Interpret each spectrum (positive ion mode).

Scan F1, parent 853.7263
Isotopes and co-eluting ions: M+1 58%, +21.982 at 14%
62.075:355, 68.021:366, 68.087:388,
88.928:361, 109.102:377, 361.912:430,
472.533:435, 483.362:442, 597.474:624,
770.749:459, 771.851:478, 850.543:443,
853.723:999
Ion formula C53H98NaO6+; adduct and structure open. Another ion of the same compound would help confirm this. Much of the strong signal is not assigned to this ion. tR 15.2 min.

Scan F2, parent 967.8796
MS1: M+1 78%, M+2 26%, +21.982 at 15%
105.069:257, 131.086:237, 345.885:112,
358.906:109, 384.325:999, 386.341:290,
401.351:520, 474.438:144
Fragments with one fitting formula: 131.086 C10H11+, 105.069 C8H9+. tR 15.2 min.

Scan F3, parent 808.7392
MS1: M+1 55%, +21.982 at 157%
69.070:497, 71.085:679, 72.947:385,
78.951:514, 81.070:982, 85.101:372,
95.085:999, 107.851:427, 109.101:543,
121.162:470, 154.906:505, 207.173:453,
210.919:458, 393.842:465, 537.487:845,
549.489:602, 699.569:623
Best ion formula, uncertain: C50H98NO6+. Confidence 0.81. tR 15.2 min.

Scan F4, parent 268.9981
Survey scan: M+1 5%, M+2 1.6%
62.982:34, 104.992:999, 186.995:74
Probably not a sample metabolite as such: salt cluster ion, C6H9O6Na4+. Confidence 0.97. tR 15.2 min.

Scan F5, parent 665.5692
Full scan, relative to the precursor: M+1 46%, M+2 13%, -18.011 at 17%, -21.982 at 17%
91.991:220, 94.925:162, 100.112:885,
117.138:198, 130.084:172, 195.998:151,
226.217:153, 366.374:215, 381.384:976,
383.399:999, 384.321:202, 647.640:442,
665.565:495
Fragments with one fitting formula: 117.138 C6H17N2+, 100.112 C6H14N+. tR 15.2 min.

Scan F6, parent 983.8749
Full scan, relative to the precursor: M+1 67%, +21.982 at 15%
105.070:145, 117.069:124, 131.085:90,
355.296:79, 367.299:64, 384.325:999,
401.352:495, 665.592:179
Fragments with one fitting formula: 131.085 C10H11+, 117.069 C9H9+, 105.070 C8H9+. tR 15.2 min.

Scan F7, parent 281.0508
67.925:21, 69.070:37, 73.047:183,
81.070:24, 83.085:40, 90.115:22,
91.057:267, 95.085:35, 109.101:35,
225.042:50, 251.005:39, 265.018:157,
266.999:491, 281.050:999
Likely siloxane background ion. Confidence 0.95. tR 15.2 min.

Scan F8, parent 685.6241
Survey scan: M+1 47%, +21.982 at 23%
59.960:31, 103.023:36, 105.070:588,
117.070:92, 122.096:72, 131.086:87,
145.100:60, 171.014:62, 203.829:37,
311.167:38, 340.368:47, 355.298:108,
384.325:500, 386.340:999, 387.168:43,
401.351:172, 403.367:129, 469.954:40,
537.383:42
Best ion formula, uncertain: C44H81N2O3+. Confidence 0.67. tR 15.2 min.
Candidates for C44H80N2O3 [M+H]+, with the chance of each: CCCCCCCCCCCCCCCCCC(=O)NCc1cccc(CNC(=O)CCCCCCCCCCC(O)CCCCCC)c1 0.15 | CCCCCCCCCCCCCCCCCC(=O)NCc1ccc(CNC(=O)CCCCCCCCCCC(O)CCCCCC)cc1 (in silico) 0.04 | something else 0.81

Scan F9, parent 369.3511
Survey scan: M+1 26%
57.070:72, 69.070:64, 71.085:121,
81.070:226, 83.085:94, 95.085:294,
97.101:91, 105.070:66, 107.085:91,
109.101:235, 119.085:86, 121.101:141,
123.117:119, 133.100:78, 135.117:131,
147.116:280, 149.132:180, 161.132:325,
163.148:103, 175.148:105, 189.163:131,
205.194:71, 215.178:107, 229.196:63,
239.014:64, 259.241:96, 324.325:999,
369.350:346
Ion formula C27H45+; adduct and structure open. Likely class: Steroids and steroid derivatives. Confidence 1.00. tR 15.3 min.
Candidates, with the chance of each: Cholesterol, CC(C)CCCC(C)C1CCC2C3CC=C4CC(O)CCC4(C)C3CCC12C as [M+H-H2O]+ 0.29 | 5-beta-cholestan-3-beta,6-beta-diol, CC(C)CCCC(C)C1CCC2C3CC(O)C4CC(O)CCC4(C)C3CCC12C as [M+H-2H2O]+ 0.10 | CC(C)CCCC(C)C1CCC2C3CCC4CC(O)CC(O)C4(C)C3CCC12C as [M+H-2H2O]+ 0.05 | 5beta-cholestane-3alpha,7alpha-diol, CC(C)CCCC(C)C1CCC2C3C(O)CC4CC(O)CCC4(C)C3CCC12C as [M+H-2H2O]+ 0.04 | 5alpha-Hydroxycholesterol, CC(C)CCCC(C)C1CCC2C3CCC4(O)CC(O)CCC4(C)C3CCC12C as [M+H-2H2O]+ 0.03 | something else 0.49

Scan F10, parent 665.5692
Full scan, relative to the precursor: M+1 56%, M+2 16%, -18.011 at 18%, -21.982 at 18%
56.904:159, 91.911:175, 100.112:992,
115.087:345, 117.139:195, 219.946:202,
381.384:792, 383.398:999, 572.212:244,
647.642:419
Fragments with one fitting formula: 117.139 C6H17N2+, 100.112 C6H14N+. tR 15.3 min.

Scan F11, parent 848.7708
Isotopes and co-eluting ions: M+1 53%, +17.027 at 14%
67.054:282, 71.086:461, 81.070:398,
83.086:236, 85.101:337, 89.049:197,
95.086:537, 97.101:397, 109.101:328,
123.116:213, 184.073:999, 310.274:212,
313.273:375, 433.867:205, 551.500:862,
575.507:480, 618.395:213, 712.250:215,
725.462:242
Fragments with one fitting formula: 97.101 C7H13+, 95.086 C7H11+, 85.101 C6H13+, 81.070 C6H9+, 71.086 C5H11+. tR 15.3 min.

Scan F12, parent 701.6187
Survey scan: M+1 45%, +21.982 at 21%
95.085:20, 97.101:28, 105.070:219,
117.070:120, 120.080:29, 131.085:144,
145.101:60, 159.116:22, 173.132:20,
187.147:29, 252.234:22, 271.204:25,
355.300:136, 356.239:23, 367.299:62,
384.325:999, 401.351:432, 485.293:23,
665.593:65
Best ion formula, uncertain: C44H81N2O4+. Likely class: Fatty Acyls. Confidence 0.67. tR 15.3 min.
Candidates for C44H80N2O4 [M+H]+, with the chance of each: CCCCCCC(O)CCCCCCCCCCC(=O)NCc1cccc(CNC(=O)CCCCCCCCCCC(O)CCCCCC)c1 0.47 | something else 0.53

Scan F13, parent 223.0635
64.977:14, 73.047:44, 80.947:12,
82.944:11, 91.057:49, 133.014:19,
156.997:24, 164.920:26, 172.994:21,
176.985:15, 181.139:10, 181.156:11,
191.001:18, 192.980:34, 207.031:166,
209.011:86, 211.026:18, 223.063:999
Likely siloxane background ion. Confidence 0.95. tR 15.3 min.

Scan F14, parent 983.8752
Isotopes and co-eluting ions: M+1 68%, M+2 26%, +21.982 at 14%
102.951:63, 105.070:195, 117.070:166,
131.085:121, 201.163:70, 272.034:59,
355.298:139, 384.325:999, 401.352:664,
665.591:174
Fragments with one fitting formula: 131.085 C10H11+, 117.070 C9H9+, 105.070 C8H9+. tR 15.3 min.

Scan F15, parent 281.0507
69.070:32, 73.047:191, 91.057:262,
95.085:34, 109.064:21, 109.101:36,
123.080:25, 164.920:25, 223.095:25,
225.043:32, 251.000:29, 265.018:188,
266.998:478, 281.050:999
Likely siloxane background ion. Confidence 0.95. tR 15.4 min.

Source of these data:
Organism: Homo sapiens
MS platform: Thermo Q Exactive Orbitrap
Material: lung cancer cells
Genotype: wild type
Time: 24 hours
Strain: A549
Method: reversed phase C18, positive mode
This injection: sample source: A549 cell line
Study: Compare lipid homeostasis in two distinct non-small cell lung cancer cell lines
